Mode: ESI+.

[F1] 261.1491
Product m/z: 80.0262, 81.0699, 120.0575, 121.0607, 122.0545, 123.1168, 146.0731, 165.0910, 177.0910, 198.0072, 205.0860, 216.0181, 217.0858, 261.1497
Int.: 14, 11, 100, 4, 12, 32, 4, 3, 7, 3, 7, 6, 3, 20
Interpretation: Ion formula probably C16H21O3+. A better scan would help confirm this. Estimated probability 0.81. RT 3.3 min.
Peaks:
- 261.1497 precursor
- 205.0860 C12H13O3+
- 177.0910 C11H13O2+
- 123.1168 C9H15+
- 120.0575 C8H8O+•
- 81.0699 C6H9+
- 80.0262 C5H4O+•

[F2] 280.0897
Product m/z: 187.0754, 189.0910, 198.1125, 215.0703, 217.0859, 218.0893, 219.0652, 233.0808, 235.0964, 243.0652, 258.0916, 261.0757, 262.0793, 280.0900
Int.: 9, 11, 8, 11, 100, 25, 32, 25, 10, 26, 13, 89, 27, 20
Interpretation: Formula: undetermined. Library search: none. RT 3.5 min.

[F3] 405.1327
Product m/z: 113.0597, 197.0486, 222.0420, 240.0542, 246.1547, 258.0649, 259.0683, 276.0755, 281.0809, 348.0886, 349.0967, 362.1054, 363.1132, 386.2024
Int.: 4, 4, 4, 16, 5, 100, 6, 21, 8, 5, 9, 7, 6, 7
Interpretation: Candidate ion formulas, none certain: C16H25N2O8S+, score 0.14. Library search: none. RT 3.2 min.

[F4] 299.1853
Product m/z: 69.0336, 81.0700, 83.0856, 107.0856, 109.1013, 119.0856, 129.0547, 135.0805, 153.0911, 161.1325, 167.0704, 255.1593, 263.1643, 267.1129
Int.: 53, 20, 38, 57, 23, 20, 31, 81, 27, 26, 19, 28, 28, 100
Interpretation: Ion formula C16H27O5+; adduct and structure open. Estimated probability 0.99. RT 3.4 min.
Chance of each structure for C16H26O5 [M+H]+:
- Artemether, COC1OC2OC3(C)CCC4C(C)CCC(C1C)C24OO3, p=6%
- CCC(C)C1OC2(C=CC1C)CC(O)CC(CC(=O)O)O2, p=4%
- not listed, p=90%
Peaks:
- 263.1643 C16H23O3+
- 255.1593 C14H23O4+
- 167.0704 C9H11O3+
- 161.1325 C12H17+
- 153.0911 C9H13O2+
- 135.0805 C9H11O+
- 129.0547 C6H9O3+
- 119.0856 C9H11+
- 109.1013 C8H13+
- 107.0856 C8H11+
- 83.0856 C6H11+
- 81.0700 C6H9+
- 69.0336 C4H5O+

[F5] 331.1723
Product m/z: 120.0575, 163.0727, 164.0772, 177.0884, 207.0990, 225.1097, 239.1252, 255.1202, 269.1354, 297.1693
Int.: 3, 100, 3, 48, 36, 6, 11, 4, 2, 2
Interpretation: Ion formula probably C12H23N6O5+. Estimated probability 0.78. RT 3.4 min.
Chance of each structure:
- COCN(COC)c1nc(NC=O)nc(N(COC)COC)n1 as [M+H]+, p=8%
- COCN(CO)c1nc(N(CO)COC)nc(N(CO)COC)n1 as [M+H-H2O]+, p=6%
- COCN(CO)c1nc(N(CO)CO)nc(N(COC)COC)n1 as [M+H-H2O]+, p=3%
- not listed, p=83%
Peaks:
- 239.1252 C9H15N6O2+
- 225.1097 C8H13N6O2+
- 177.0884 C7H9N6+
- 163.0727 C6H7N6+

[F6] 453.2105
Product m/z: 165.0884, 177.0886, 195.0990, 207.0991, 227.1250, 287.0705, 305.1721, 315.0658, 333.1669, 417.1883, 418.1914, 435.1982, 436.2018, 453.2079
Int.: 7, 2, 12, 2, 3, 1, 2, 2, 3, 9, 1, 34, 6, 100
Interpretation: Candidate ion formulas, none certain: C21H34NaO9+, score 0.45. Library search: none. RT 3.5 min.

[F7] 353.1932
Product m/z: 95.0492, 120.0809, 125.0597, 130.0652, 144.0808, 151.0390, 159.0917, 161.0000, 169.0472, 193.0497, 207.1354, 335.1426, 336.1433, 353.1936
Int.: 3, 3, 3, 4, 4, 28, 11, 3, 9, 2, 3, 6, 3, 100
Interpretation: Candidate ion formulas, none certain: C15H25N6O4+, score 0.76. Top candidate: [M+H]+ of C15H24N6O4. Under C15H25N6O4+: fragment formulas: 207.1354 C9H15N6+, 193.0497 C10H9O4+, 159.0917 C10H11N2+, 151.0390 C8H7O3+, 144.0808 C10H10N+, 130.0652 C9H8N+, 125.0597 C7H9O2+, 120.0809 C8H10N+, 95.0492 C6H7O+. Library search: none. RT 3.4 min.

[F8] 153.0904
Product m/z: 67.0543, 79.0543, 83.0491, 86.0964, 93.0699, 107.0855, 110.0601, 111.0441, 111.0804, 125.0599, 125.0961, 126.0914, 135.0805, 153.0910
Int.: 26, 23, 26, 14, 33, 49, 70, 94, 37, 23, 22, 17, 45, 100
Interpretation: Precursor loses H2O to 135.0805, C2H2O to 111.0804, C3H6 to 111.0441, CH2O2 to 107.0855. Low-mass fragments fit 135.0805 C9H11O+, 125.0961 C8H13O+, 125.0599 C7H9O2+, 111.0804 C7H11O+, 111.0441 C6H7O2+, 110.0601 C6H8NO+, 107.0855 C8H11+, 93.0699 C7H9+, 83.0491 C5H7O+, 79.0543 C6H7+, 67.0543 C5H7+. Formula: undetermined. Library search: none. RT 3.3 min.

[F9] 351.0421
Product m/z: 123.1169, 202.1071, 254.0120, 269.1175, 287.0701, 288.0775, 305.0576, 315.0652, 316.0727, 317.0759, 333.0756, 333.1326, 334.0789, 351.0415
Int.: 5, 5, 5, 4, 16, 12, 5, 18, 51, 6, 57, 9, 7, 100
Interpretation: Precursor loses HCl to 315.0652. Low-mass fragments fit 123.1169 C9H15+. Formula: undetermined. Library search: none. RT 3.5 min.

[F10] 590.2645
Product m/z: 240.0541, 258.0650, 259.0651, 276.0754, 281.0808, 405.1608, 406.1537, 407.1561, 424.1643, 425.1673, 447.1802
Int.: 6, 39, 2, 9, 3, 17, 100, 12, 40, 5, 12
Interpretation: Formula: undetermined. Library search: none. RT 3.3 min.

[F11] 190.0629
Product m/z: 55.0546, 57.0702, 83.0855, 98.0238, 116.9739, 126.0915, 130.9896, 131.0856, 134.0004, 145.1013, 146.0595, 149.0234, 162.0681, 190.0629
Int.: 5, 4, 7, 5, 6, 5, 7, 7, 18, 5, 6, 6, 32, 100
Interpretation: C8H13ClNO2+; most likely C8H12ClNO2 as [M+H]+. No structure assigned. Estimated probability 0.75. RT 3.4 min.
Peaks:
- 190.0629 precursor
- 162.0681 C7H13ClNO+
- 134.0004 C4H5ClNO2+
- 130.9896 C5H4ClO2+
- 126.0915 C7H12NO+
- 116.9739 C4H2ClO2+
- 98.0238 C4H4NO2+
- 83.0855 C6H11+
- 57.0702 C4H9+
- 55.0546 C4H7+

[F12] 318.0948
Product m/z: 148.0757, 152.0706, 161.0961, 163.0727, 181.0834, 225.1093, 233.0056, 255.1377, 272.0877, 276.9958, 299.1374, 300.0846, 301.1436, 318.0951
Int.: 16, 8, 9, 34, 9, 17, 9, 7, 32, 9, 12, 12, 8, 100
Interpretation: Ion formula probably C14H17NNaO6+. Estimated probability 0.59. RT 3.5 min.
Peaks:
- 318.0951 precursor
- 300.0846 C14H15NNaO5+
- 233.0056 C9H6NaO6+
- 181.0834 C8H14NaO3+
- 163.0727 C8H12NaO2+
- 161.0961 C11H13O+
- 152.0706 C8H10NO2+
- 148.0757 C9H10NO+

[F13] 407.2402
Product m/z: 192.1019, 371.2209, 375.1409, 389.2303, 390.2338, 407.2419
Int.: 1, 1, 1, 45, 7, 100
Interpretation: Ion formula probably C21H36NaO6+. A better scan would help confirm this. Estimated probability 0.73. RT 3.5 min.
Peaks:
- 407.2419 precursor
- 389.2303 C21H34NaO5+

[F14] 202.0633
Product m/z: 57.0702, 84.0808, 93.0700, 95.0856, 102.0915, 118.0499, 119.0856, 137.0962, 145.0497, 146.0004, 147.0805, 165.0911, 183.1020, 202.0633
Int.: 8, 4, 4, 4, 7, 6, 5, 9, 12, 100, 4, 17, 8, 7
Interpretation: Precursor loses C4H8 to 146.0004. Low-mass fragments fit 137.0962 C9H13O+, 102.0915 C5H12NO+, 57.0702 C4H9+. Formula: undetermined. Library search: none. RT 3.2 min.

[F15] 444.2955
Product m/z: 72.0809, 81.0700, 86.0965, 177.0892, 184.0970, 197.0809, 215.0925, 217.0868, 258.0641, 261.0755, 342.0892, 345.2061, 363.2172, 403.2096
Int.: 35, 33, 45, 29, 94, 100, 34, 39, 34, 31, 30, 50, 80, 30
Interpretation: Low-mass fragments fit 86.0965 C5H12N+, 81.0700 C6H9+, 72.0809 C4H10N+. Possible markers: 86.0965 (leucine or isoleucine immonium). Formula: undetermined. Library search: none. RT 3.5 min.

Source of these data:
Source: Alternaria
Mass spectrometer: Q Exactive
Study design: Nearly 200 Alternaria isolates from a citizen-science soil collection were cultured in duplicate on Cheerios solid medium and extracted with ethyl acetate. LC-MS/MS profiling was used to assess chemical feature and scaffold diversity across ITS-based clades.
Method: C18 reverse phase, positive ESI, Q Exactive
Material: fungal culture extract
Extract: ethyl acetate
Time: 3 weeks
Data set: Chemical and Genetic Fungal Diversity
